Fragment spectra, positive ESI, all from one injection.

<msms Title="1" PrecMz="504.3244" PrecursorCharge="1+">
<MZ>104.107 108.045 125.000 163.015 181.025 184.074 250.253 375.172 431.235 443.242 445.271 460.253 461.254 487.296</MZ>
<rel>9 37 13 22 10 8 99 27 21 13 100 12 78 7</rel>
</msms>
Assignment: Small ions: 108.045 C6H6NO+, 104.107 C5H14NO+. No confident formula. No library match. RT = 1124 s

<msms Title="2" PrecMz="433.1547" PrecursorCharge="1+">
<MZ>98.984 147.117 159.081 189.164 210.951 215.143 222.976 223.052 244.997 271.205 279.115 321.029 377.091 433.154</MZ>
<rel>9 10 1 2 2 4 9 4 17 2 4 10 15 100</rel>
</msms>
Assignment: Mass differences fit C4H8 to 377.091. Small ions: 147.117 C11H15+. No confident formula. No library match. RT = 1134 s

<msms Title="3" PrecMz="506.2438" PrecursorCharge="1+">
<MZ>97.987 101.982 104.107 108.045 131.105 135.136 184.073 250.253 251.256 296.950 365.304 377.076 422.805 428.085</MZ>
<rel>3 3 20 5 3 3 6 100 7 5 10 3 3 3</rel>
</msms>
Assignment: Small ions: 104.107 C5H14NO+. No confident formula. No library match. RT = 1135 s

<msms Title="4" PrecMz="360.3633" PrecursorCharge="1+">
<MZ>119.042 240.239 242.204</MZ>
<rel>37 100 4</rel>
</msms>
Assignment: Ion formula probably C25H46N+. RT = 1145 s

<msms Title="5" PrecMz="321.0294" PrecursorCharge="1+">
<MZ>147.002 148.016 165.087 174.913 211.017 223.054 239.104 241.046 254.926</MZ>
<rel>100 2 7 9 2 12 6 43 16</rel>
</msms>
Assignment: Candidate ion formulas, none certain: C15H8F3N2OS+, score 0.63; C17H9ClF3O+, score 0.14. If right, neutral C15H7F3N2OS, [M+H]+. Under C15H8F3N2OS+: peaks explained: 241.046 C15H7F2O+, 223.054 C15H8FO+. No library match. RT = 1157 s

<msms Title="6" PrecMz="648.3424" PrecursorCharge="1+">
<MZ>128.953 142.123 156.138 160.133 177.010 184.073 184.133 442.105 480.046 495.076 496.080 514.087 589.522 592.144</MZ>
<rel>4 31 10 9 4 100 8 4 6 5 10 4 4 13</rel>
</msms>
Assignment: Small ions: 142.123 C8H16NO+. Candidate ion formulas, none certain: C31H56NO9P2+, score 0.09. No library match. RT = 1163 s

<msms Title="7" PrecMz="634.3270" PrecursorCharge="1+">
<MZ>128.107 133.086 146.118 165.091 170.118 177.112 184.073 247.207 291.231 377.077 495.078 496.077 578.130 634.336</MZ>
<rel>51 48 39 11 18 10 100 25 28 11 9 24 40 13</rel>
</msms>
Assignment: Small ions: 170.118 C9H16NO2+, 146.118 C7H16NO2+, 128.107 C7H14NO+. No confident formula. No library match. RT = 1165 s

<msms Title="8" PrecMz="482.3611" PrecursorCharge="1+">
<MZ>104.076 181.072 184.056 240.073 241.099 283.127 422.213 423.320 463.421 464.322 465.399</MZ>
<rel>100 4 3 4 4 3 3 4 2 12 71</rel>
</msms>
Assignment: The ion is C24H53NO6P+. A better scan would help confirm this. RT = 1176 s

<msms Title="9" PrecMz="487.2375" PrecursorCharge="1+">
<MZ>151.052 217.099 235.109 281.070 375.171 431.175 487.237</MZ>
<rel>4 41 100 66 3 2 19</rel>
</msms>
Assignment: Candidate ion formulas, none certain: C24H41O6P2+, score 0.81. If right, neutral C24H40O6P2, [M+H]+. Under C24H41O6P2+: peaks explained: 281.070 C10H19O5P2+, 217.099 C10H18O3P+, 151.052 C5H12O3P+. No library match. RT = 1176 s

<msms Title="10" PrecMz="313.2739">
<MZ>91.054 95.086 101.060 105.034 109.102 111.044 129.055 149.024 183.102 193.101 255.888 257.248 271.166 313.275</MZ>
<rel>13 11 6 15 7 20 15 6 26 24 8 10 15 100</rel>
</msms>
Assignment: The ion is C19H37O3+. A better scan would help confirm this. RT = 1200 s

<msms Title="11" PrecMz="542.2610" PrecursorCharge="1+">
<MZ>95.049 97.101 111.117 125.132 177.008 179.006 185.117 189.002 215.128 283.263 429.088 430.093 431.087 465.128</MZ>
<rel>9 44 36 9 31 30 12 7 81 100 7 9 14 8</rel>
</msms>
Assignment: Small ions: 111.117 C8H15+, 97.101 C7H13+, 95.049 C6H7O+. No confident formula. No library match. RT = 1209 s

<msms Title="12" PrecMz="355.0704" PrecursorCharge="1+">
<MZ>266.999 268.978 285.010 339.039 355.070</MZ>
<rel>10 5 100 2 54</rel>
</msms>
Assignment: Reads as siloxane background ion. RT = 1215 s

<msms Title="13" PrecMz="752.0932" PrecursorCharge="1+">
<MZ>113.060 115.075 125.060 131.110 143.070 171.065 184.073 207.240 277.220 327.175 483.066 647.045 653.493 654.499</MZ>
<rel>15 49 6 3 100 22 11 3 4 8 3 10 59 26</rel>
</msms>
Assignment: Small ions: 143.070 C7H11O3+, 115.075 C6H11O2+. No confident formula. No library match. RT = 1232 s

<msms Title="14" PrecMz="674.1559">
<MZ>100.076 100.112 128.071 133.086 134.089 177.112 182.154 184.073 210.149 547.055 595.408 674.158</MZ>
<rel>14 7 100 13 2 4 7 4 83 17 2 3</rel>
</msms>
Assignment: Candidate ion formulas, none certain: C27H32NO19+, score 0.87. Under C27H32NO19+: fragments: 547.055 C20H19O18+, 210.149 C12H20NO2+, 133.086 C6H13O3+. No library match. RT = 1233 s

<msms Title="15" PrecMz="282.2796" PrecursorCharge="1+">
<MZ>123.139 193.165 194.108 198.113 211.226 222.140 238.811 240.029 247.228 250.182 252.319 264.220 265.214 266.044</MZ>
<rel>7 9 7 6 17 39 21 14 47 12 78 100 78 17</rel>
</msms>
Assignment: Ion formula probably C18H36NO+. RT = 1235 s

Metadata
Organism: Homo sapiens
Acquired on: LTQ Orbitrap Velos
Material: cultured lung cells, lipid extract
Extract: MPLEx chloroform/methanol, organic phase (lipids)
Treatment: mock infection
Time: 12 h
Method: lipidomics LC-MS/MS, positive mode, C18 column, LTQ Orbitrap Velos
Strain: Calu-3
Study: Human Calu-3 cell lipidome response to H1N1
Keywords: omics, lipidomics, H7N9
